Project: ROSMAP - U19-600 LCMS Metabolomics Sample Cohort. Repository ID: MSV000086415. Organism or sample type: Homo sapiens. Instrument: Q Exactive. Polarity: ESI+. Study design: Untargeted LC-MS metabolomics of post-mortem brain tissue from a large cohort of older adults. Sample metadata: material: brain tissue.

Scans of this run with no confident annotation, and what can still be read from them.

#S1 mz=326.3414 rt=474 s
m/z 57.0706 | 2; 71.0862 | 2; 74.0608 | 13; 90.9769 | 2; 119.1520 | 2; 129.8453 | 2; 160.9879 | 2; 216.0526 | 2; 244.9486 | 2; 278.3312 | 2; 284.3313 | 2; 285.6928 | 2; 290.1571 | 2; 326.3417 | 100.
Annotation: The ion is C21H44NO+. This scan alone may not settle the call. Confidence 0.91.
Annotated peaks: 326.3417 C21H44NO+ precursor | 284.3313 C19H42N+ | 74.0608 C3H8NO+ | 71.0862 C5H11+ | 57.0706 C4H9+

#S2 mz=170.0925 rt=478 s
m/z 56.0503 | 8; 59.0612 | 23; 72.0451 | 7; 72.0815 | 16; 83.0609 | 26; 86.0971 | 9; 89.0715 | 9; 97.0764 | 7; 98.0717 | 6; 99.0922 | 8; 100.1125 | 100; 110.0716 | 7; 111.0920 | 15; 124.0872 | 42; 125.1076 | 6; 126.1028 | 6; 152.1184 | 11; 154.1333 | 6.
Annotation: Likely formula C7H11N3O2 ([M+H]+, ion C7H12N3O2+). Confidence 0.78.
Possible structures (probability): 1-Methyl-L-histidine, Cn1cnc(CC(N)C(=O)O)c1 as [M+H]+ (0.06) | 3-methylhistidine, C[n+]1c[nH]cc1CC(N)C(=O)O as [M+H]+ (0.06) | 2-(1H-imidazol-5-ylmethylamino)propanoic acid, CC(NCc1cnc[nH]1)C(=O)O as [M+H]+ (0.04) | not listed (0.84)
Annotated peaks: 126.1028 C6H12N3+ | 124.0872 C6H10N3+ | 111.0920 C6H11N2+ | 110.0716 C5H8N3+ | 99.0922 C5H11N2+ | 98.0717 C4H8N3+ | 97.0764 C5H9N2+ | 89.0715 C3H9N2O+ | 86.0971 C5H12N+ | 83.0609 C4H7N2+ | 72.0815 C4H10N+ | 72.0451 C3H6NO+ | 59.0612 C2H7N2+ | 56.0503 C3H6N+

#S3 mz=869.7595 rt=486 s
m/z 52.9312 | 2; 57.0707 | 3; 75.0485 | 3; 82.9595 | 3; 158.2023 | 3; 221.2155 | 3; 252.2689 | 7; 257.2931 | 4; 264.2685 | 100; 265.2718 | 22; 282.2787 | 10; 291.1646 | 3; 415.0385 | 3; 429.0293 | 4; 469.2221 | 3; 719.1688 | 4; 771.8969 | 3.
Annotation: Tentatively the lipid HexCer 45:2;O2 (C51H97NO8, [M+NH4]+). Confidence 0.50.
Annotated peaks: 264.2685 C18H34N+ | 252.2689 C17H34N+
